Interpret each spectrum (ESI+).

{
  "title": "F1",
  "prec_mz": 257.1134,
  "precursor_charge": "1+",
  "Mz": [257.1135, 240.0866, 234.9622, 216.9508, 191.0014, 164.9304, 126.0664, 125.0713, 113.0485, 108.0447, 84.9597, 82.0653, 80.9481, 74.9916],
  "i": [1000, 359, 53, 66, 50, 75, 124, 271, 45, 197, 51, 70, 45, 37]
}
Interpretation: Ion C11H17N2O5+, likely [M+H]+ of C11H16N2O5; structure open. A better scan would help confirm this. Confidence 0.72. Observed at 67 s.
Candidates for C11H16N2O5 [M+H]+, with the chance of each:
1-(beta-Ribofuranosyl)-1,4-dihydronicotinamide, NC(=O)C1=CN(C2OC(CO)C(O)C2O)C=CC1 (0.31)
NC(=O)C1=CN(C2OC(CO)C(O)C2O)CC=C1 (0.18)
something else (0.51)
Peak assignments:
m/z 82.0653 C5H8N+
m/z 108.0447 C6H6NO+
m/z 125.0713 C6H9N2O+
m/z 240.0866 C11H14NO5+
m/z 257.1135 C11H17N2O5+ (precursor)

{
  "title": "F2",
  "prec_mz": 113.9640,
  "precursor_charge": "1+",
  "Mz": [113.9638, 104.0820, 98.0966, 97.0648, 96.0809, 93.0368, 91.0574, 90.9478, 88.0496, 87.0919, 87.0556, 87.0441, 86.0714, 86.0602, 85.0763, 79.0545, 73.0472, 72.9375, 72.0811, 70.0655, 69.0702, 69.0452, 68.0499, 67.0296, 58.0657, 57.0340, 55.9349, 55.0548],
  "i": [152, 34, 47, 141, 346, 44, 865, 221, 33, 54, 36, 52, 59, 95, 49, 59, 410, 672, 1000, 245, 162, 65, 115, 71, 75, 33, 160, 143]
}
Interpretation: Likely iron adduct ion: FeC2H4NO+. A better scan would help confirm this. Confidence 0.95. Observed at 67 s.

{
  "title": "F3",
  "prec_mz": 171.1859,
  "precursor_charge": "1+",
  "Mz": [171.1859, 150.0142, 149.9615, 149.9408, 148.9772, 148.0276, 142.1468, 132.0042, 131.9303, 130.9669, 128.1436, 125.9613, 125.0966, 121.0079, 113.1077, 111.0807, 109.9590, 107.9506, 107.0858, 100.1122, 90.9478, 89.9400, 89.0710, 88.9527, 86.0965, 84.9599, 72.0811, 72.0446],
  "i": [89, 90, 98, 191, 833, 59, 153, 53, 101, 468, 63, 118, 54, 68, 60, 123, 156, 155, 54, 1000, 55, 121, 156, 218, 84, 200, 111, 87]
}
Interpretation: Ion C10H23N2+, likely [M+H]+ of C10H22N2; structure open. Some main peaks are unassigned, so the spectrum may be mixed. Observed at 67 s.

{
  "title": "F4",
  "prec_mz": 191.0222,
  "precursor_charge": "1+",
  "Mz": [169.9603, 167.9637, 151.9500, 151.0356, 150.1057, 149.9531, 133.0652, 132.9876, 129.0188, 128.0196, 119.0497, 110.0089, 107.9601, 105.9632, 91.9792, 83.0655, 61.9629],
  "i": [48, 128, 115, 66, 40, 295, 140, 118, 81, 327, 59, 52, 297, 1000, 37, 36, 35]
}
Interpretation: Ion formula probably C7H8KN2O2+. Another ion of the same compound would help confirm this. Some main peaks are unassigned, so the spectrum may be mixed. Observed at 69 s.

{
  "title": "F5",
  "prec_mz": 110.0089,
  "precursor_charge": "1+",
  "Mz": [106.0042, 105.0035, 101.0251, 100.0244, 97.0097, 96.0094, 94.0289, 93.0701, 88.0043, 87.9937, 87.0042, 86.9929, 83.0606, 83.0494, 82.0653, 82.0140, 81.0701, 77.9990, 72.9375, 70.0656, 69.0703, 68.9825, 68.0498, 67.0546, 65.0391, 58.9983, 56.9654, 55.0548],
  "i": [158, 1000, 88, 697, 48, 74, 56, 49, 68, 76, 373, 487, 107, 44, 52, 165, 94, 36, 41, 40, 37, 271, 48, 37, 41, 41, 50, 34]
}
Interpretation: Likely magnesium adduct ion: MgC3H4NO2+. Confidence 0.96. Observed at 71 s.

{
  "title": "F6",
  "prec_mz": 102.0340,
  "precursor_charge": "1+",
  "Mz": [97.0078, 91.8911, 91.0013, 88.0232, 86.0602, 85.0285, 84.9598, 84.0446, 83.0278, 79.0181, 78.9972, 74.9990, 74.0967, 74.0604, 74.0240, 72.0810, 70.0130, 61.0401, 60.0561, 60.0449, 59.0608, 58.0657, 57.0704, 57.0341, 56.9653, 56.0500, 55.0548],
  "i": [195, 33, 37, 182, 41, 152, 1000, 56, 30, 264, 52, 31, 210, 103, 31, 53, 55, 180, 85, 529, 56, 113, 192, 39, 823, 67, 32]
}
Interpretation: Not annotated. Observed at 72 s.

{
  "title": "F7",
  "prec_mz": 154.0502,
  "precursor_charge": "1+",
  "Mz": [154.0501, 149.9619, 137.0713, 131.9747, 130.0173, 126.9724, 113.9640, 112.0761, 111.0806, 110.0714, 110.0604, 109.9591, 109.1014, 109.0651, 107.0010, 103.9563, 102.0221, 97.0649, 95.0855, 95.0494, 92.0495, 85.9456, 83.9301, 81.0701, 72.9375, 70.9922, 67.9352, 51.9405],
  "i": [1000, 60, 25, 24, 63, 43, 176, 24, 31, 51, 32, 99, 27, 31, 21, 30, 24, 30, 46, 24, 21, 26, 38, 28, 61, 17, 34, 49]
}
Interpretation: Ion formula probably C7H8NO3+. A better scan would help confirm this. Observed at 76 s.

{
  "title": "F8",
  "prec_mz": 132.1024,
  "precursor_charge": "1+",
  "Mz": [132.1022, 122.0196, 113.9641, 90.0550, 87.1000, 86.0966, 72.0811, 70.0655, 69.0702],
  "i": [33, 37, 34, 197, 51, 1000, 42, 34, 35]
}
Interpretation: [M+H]+ of C6H13NO2; a weak lead is Leucine, CC(C)CC(N)C(=O)O or something close to it. Class: Carboxylic acids and derivatives. Confidence 0.54. Observed at 77 s.
Candidates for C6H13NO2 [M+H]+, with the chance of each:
Leucine, CC(C)CC(N)C(=O)O (0.54)
Isoleucine, CCC(C)C(N)C(=O)O (0.06)
something else (0.40)
Peak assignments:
m/z 72.0811 C4H10N+
m/z 86.0966 C5H12N+
m/z 90.0550 C3H8NO2+
m/z 132.1022 C6H14NO2+ (precursor)

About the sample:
Organism or sample type: Rattus norvegicus
Acquired on: Q Exactive
Run details: sex: male
Project: Nicotine Feeding Response Metabolomics
Keywords: nicotine, untargetted metabolomics
